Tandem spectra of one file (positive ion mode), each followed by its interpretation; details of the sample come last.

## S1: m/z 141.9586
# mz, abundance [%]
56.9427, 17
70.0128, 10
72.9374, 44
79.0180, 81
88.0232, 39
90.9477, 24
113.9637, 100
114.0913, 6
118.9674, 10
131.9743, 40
Likely inorganic or metal-containing ion. Estimated probability 0.80. Observed at 2.4 min.

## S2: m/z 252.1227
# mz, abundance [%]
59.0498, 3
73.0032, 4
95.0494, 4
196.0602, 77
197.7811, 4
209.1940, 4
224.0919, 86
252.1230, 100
[M+H]+ of C13H17NO4; best candidate, uncertain: CCOC(=O)c1cc(C(=O)OCC)c(C)nc1C. Estimated probability 0.68. Observed at 2.4 min.
Peak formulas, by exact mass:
- m/z 95.0494 C6H7O+
- m/z 196.0602 C9H10NO4+
- m/z 224.0919 C11H14NO4+
- m/z 252.1230 precursor
Ranked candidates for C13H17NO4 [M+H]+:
- 0.68 CCOC(=O)c1cc(C(=O)OCC)c(C)nc1C
- 0.32 none of these

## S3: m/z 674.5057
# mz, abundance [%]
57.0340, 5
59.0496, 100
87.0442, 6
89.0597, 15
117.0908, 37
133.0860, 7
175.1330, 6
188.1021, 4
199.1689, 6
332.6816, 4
Likely PPG (11), CC(O)COC(C)COC(C)COC(C)COC(C)COC(C)COC(C)COC(C)COC(C)COC(C)COC(C)CO (C33H68O12, [M+NH4]+). Estimated probability 0.90. Observed at 2.4 min.
Peak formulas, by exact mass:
- m/z 57.0340 C3H5O+
- m/z 59.0496 C3H7O+
- m/z 87.0442 C4H7O2+
- m/z 89.0597 C4H9O2+ from *COC(C)CO
- m/z 117.0908 C6H13O2+
- m/z 133.0860 C6H13O3+
- m/z 175.1330 C9H19O3+
- m/z 199.1689 C12H23O2+
Ranked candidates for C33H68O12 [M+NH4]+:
- 0.90 PPG (11), CC(O)COC(C)COC(C)COC(C)COC(C)COC(C)COC(C)COC(C)COC(C)COC(C)COC(C)CO
- 0.10 none of these

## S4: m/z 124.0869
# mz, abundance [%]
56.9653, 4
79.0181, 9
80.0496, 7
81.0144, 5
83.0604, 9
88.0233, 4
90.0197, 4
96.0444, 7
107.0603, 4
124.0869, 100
The ion is C6H10N3+. Observed at 2.5 min.

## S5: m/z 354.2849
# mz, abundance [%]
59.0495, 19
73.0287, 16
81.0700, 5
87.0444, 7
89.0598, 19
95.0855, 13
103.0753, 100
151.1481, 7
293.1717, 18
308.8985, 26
C17H40NO6+; most likely C17H36O6 as [M+NH4]+. No structure assigned. A better scan would help confirm this. Estimated probability 0.88. Observed at 2.5 min.
Peak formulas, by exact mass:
- m/z 59.0495 C3H7O+
- m/z 73.0287 C3H5O2+
- m/z 81.0700 C6H9+
- m/z 87.0444 C4H7O2+
- m/z 89.0598 C4H9O2+
- m/z 95.0855 C7H11+
- m/z 103.0753 C5H11O2+
- m/z 151.1481 C11H19+
Ranked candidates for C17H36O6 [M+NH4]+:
- 0.38 CCCCOCCOCCOCOCCOCCOCCCC
- 0.62 none of these

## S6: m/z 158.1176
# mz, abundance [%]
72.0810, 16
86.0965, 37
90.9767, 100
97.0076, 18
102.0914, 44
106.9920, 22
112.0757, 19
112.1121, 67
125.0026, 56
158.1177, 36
C8H16NO2+; most likely C8H15NO2 as [M+H]+. No structure assigned. Estimated probability 0.87. Observed at 2.5 min.
Peak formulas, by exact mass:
- m/z 72.0810 C4H10N+
- m/z 86.0965 C5H12N+
- m/z 102.0914 C5H12NO+
- m/z 112.0757 C6H10NO+
- m/z 112.1121 C7H14N+
- m/z 158.1177 precursor

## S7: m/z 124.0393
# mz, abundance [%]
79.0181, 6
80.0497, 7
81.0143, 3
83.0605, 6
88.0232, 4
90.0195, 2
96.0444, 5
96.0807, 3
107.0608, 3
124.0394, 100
C6H6NO2+; most likely C6H5NO2 as [M+H]+. No structure assigned. Observed at 2.5 min.

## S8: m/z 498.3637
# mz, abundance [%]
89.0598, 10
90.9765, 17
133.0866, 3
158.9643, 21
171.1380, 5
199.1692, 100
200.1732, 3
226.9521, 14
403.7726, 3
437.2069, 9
[M+NH4]+ of C24H48O9; best candidate, uncertain: CCCCCCCCCC(=O)OCCOCCOCCOCCOCCOCCOCCO. Estimated probability 0.50. Observed at 2.5 min.
Peak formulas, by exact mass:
- m/z 89.0598 C4H9O2+
- m/z 171.1380 C10H19O2+
- m/z 199.1692 C12H23O2+
Ranked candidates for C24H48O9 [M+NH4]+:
- 0.50 CCCCCCCCCC(=O)OCCOCCOCCOCCOCCOCCOCCO
- 0.50 none of these

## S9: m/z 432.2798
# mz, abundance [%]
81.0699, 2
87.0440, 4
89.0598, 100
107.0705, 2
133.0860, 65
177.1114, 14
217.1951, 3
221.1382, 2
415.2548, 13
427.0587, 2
Likely Nonaethylene glycol, OCCOCCOCCOCCOCCOCCOCCOCCOCCO (C18H38O10, [M+NH4]+). Estimated probability 0.87. Observed at 2.5 min.
Peak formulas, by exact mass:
- m/z 89.0598 C4H9O2+ from *CCOCCO
- m/z 133.0860 C6H13O3+ from *CCOCCOCCO
- m/z 177.1114 C8H17O4+ from *CCOCCOCCOCCO
- m/z 415.2548 C18H39O10+
Ranked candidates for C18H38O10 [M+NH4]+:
- 0.87 Nonaethylene glycol, OCCOCCOCCOCCOCCOCCOCCOCCOCCO
- 0.13 none of these

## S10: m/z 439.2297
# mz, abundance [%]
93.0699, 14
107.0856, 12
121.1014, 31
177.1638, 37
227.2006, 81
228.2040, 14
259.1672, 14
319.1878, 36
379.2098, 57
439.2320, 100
C21H36NaO8+; most likely C21H36O8 as [M+Na]+. No structure assigned. Estimated probability 0.73. Observed at 2.5 min.
Peak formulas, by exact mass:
- m/z 93.0699 C7H9+
- m/z 107.0856 C8H11+
- m/z 121.1014 C9H13+
- m/z 177.1638 C13H21+
- m/z 227.2006 C14H27O2+
- m/z 259.1672 C15H24NaO2+
- m/z 319.1878 C17H28NaO4+
- m/z 379.2098 C19H32NaO6+
- m/z 439.2320 precursor

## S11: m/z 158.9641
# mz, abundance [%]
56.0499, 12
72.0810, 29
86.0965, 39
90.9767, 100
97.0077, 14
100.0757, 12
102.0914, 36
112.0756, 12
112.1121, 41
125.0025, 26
No formula scored well. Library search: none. Observed at 2.5 min.

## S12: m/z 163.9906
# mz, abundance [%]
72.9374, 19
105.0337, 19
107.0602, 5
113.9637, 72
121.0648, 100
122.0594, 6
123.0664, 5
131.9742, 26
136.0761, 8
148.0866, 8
Probably not a sample metabolite as such: iron adduct ion, FeC5H6N3+. Estimated probability 0.76. Observed at 2.5 min.

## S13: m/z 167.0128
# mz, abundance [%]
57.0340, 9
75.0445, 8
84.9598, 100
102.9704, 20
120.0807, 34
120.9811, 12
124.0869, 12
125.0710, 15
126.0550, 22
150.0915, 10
Probably not a sample metabolite as such: calcium adduct ion, CaC5H7N2O2+. A better scan would help confirm this. Estimated probability 0.84. Observed at 2.5 min.

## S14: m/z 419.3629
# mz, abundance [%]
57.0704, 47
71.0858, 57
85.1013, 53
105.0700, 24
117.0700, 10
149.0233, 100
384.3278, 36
The ion is C26H47N2O2+. A better scan would help confirm this. Estimated probability 0.95. Observed at 2.5 min.
Peak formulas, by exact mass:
- m/z 57.0704 C4H9+
- m/z 71.0858 C5H11+
- m/z 85.1013 C6H13+
- m/z 105.0700 C8H9+
- m/z 117.0700 C9H9+
- m/z 384.3278 C26H42NO+

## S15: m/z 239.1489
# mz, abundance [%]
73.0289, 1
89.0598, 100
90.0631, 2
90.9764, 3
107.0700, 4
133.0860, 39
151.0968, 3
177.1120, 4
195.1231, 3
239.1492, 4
[M+H]+ of C10H22O6; probably pentaethylene glycol, OCCOCCOCCOCCOCCO or a near isomer. Estimated probability 0.83. Observed at 2.5 min.
Peak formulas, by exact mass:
- m/z 89.0598 C4H9O2+
- m/z 133.0860 C6H13O3+
- m/z 239.1492 precursor
Ranked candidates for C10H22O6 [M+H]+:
- 0.45 pentaethylene glycol, OCCOCCOCCOCCOCCO
- 0.55 none of these

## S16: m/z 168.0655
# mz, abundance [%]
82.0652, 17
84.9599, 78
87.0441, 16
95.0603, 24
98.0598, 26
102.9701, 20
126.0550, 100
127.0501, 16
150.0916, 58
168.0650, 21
The ion is C8H10NO3+. Observed at 2.5 min.

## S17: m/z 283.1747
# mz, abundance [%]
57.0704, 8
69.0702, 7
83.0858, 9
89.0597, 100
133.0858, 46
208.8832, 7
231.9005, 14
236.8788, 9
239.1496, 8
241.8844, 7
[M+H]+ of C12H26O7; probably Hexaethylene glycol, OCCOCCOCCOCCOCCOCCO or a near isomer. Estimated probability 0.86. Observed at 2.6 min.
Peak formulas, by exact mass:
- m/z 57.0704 C4H9+
- m/z 69.0702 C5H9+
- m/z 83.0858 C6H11+
- m/z 89.0597 C4H9O2+
- m/z 133.0858 C6H13O3+
- m/z 239.1496 C10H23O6+
Ranked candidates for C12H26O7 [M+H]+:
- 0.47 Hexaethylene glycol, OCCOCCOCCOCCOCCOCCO
- 0.53 none of these

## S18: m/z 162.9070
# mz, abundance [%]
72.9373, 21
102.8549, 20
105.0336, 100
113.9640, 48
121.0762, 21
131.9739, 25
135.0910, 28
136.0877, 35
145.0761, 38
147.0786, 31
Likely inorganic or metal-containing ion. A better scan would help confirm this. Estimated probability 0.77. Observed at 2.6 min.

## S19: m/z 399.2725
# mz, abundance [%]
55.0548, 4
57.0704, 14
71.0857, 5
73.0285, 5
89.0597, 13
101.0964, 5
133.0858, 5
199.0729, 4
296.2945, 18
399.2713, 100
Low-mass fragments fit 101.0964 C6H13O+, 89.0597 C4H9O2+, 73.0285 C3H5O2+, 71.0857 C5H11+, 57.0704 C4H9+, 55.0548 C4H7+. Commonly read as 89.0597 (polyethylene glycol unit), though other structures fit. No formula scored well. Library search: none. Observed at 2.6 min.

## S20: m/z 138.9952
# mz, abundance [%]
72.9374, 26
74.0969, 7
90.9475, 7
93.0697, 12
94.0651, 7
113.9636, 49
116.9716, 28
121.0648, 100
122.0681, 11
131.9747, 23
Probably not a sample metabolite as such: iron adduct ion, FeC4H7N2+. Estimated probability 0.95. Observed at 2.6 min.

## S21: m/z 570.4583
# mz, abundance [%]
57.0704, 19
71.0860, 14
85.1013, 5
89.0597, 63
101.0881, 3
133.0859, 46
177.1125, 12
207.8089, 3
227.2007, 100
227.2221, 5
Tentatively CCCCCCCCCCCCCOCCOCCOCCOCCOCCOCCOCCOCCO or a related isomer (C29H60O9, [M+NH4]+). Estimated probability 0.52. Observed at 2.7 min.
Peak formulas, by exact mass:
- m/z 57.0704 C4H9+
- m/z 71.0860 C5H11+
- m/z 85.1013 C6H13+
- m/z 89.0597 C4H9O2+
- m/z 133.0859 C6H13O3+
- m/z 177.1125 C8H17O4+
- m/z 227.2007 C14H27O2+
Ranked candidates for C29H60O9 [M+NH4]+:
- 0.42 CCCCCCCCCCCCCOCCOCCOCCOCCOCCOCCOCCOCCO
- 0.05 CC(C)CCCCCCCCCCOCCOCCOCCOCCOCCOCCOCCOCCO
- 0.04 CCCCCCCCCCCC(C)OCCOCCOCCOCCOCCOCCOCCOCCO
- 0.49 none of these

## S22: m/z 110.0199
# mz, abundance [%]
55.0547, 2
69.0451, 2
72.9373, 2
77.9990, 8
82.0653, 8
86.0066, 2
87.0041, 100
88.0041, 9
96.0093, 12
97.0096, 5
Probably not a sample metabolite as such: magnesium adduct ion, MgC2H4N3O+. A better scan would help confirm this. Estimated probability 0.89. Observed at 2.7 min.

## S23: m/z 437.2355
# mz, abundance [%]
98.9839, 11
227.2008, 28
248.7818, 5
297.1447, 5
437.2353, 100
Likely Nonaethylene glycol, OCCOCCOCCOCCOCCOCCOCCOCCOCCO (C18H38O10, [M+Na]+). Likely class: Organooxygen compounds. This ion alone may not settle the call. Estimated probability 0.82. Observed at 2.8 min.
Peak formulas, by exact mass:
- m/z 227.2008 C14H27O2+
- m/z 437.2353 precursor

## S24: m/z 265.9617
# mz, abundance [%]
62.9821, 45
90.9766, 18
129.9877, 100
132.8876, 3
Likely inorganic or metal-containing ion. Estimated probability 0.80. Observed at 2.8 min.

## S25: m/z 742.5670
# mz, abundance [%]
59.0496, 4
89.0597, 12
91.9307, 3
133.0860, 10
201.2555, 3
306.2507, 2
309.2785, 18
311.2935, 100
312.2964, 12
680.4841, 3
Tentatively CCCCCCCCCCCCCCCCCC(=O)OCCOCCOCCOCCOCCOCCOCCOCCOCCOCCO or a related isomer (C38H76O12, [M+NH4]+). Likely class: Fatty Acyls. Estimated probability 0.53. Observed at 2.9 min.
Peak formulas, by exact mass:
- m/z 89.0597 C4H9O2+
- m/z 133.0860 C6H13O3+
- m/z 309.2785 C20H37O2+
- m/z 311.2935 C20H39O2+
Ranked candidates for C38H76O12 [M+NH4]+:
- 0.53 CCCCCCCCCCCCCCCCCC(=O)OCCOCCOCCOCCOCCOCCOCCOCCOCCOCCO
- 0.47 none of these

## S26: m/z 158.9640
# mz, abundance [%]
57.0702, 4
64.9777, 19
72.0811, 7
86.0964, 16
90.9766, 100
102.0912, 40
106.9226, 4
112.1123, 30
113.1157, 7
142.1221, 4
No formula scored well. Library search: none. Observed at 3.0 min.

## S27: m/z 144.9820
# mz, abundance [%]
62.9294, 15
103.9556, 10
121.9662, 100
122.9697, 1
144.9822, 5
Likely inorganic or metal-containing ion. Estimated probability 0.80. Observed at 3.0 min.

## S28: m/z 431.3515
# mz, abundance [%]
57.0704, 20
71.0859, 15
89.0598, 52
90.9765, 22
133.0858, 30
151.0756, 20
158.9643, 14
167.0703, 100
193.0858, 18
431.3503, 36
Ion formula probably C28H47O3+. Estimated probability 0.73. Observed at 3.2 min.
Peak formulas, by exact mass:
- m/z 57.0704 C4H9+
- m/z 71.0859 C5H11+
- m/z 151.0756 C9H11O2+
- m/z 167.0703 C9H11O3+
- m/z 193.0858 C11H13O3+
- m/z 431.3503 precursor
Ranked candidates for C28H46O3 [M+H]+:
- 0.14 CC(=CCC1=C(O)C(C)=C(C)C(=O)C1=O)CCCC(C)CCCC(C)CCCC(C)C
- 0.10 CC1=C(C)C2=C(CCC(C)(CCCC(C)CCCC(C)CCCC(C)C)O2)C(=O)C1=O
- 0.06 COC1=C(CC=C(C)CCCC(C)CCCC(C)CCCC(C)C)C(=O)C(C)=CC1=O
- 0.70 none of these

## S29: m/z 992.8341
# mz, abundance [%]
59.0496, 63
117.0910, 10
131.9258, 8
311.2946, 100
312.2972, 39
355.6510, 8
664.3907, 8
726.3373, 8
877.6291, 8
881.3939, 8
Low-mass fragments fit 117.0910 C6H13O2+, 59.0496 C3H7O+. No formula scored well. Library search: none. Observed at 3.3 min.

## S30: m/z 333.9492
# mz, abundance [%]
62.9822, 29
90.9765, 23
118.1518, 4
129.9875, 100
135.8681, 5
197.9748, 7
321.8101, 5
Likely inorganic or metal-containing ion. Estimated probability 0.80. Observed at 3.4 min.

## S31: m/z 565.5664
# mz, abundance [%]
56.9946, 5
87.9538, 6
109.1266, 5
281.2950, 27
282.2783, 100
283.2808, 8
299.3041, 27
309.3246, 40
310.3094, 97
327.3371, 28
Tentatively N-[2-(hexadecanoylamino)ethyl]octadecanamide, CCCCCCCCCCCCCCCCCC(=O)NCCNC(=O)CCCCCCCCCCCCCCC or a related isomer (C36H72N2O2, [M+H]+). Likely class: Fatty Acyls. Estimated probability 0.65. Observed at 3.4 min.
Peak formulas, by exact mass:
- m/z 281.2950 C18H37N2+
- m/z 282.2783 C18H36NO+
- m/z 299.3041 C18H39N2O+
- m/z 310.3094 C20H40NO+
- m/z 327.3371 C20H43N2O+
Ranked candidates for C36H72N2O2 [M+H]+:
- 0.65 N-[2-(hexadecanoylamino)ethyl]octadecanamide, CCCCCCCCCCCCCCCCCC(=O)NCCNC(=O)CCCCCCCCCCCCCCC
- 0.35 none of these

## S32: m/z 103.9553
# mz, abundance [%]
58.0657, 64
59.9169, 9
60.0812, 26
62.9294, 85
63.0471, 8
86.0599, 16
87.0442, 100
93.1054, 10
No formula scored well. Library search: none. Observed at 3.5 min.

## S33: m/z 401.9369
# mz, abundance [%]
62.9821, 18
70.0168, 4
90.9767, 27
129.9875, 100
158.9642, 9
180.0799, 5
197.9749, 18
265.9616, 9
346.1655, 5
Likely inorganic or metal-containing ion. Estimated probability 0.80. Observed at 3.5 min.

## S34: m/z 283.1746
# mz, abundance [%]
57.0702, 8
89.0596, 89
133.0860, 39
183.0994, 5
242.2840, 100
The ion is C12H27O7+. Likely class: Organooxygen compounds. Estimated probability 0.99. Observed at 3.5 min.
Peak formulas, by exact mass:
- m/z 57.0702 C4H9+
- m/z 89.0596 C4H9O2+
- m/z 133.0860 C6H13O3+

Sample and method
MS platform: Q Exactive
Study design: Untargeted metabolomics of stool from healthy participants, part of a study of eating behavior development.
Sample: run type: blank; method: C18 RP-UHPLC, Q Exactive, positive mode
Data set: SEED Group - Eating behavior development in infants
